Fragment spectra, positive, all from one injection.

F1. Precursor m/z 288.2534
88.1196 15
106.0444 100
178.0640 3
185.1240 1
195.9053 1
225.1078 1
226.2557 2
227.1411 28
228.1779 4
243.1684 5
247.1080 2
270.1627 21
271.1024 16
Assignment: Ion formula C16H34NO3+; adduct and structure open. A better scan would help confirm this. Some main peaks are unassigned, so the spectrum may be mixed. RT 423 s.

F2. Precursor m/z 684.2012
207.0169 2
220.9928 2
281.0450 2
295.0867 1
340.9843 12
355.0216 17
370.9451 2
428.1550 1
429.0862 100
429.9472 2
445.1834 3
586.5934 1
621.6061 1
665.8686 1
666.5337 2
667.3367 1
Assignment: Reads as siloxane background ion. A better scan would help confirm this. (p = 0.93). RT 434 s.

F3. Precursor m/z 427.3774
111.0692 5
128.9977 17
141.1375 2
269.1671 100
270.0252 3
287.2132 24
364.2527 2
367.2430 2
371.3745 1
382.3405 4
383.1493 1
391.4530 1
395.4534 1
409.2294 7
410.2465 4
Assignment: Ion formula C26H51O4+; adduct and structure open. A better scan would help confirm this. Some main peaks are unassigned, so the spectrum may be mixed. RT 437 s.

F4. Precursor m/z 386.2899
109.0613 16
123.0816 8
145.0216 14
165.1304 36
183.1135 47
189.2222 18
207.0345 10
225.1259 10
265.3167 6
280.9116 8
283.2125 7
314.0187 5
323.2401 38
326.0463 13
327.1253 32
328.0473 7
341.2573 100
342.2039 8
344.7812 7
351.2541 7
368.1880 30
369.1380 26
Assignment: Ion formula probably C21H40NO5+. Some main peaks are unassigned, so the spectrum may be mixed. RT 441 s.

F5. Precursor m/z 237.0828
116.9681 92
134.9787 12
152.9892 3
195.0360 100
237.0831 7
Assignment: Probably not a sample metabolite as such: calcium adduct ion, CaC8H21O3S+. (p = 0.93). RT 442 s.

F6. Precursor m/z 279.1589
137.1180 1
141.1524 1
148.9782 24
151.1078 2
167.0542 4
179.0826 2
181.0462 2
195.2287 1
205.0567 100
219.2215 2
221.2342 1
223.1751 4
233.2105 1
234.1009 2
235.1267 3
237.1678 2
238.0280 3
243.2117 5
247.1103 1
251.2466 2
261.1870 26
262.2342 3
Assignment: Ion formula probably C16H23O4+. A better scan would help confirm this. Some main peaks are unassigned, so the spectrum may be mixed. RT 454 s.

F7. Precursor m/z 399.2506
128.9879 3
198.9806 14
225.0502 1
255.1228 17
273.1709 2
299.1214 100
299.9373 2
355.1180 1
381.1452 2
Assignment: Ion formula C18H40O7P+; adduct and structure open. A better scan would help confirm this. Some main peaks are unassigned, so the spectrum may be mixed. RT 458 s.

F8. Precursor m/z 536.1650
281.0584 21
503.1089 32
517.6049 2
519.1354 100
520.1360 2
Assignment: Reads as siloxane background ion. A better scan would help confirm this. (p = 0.93). RT 462 s.

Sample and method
Sample origin: Mus musculus
Acquired on: LTQ Orbitrap Velos Pro
Time: 7 days
Method: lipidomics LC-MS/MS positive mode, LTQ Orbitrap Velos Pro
Material: lung
Project: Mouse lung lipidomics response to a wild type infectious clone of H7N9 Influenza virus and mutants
Keywords: omics, lipidomics, H7N9
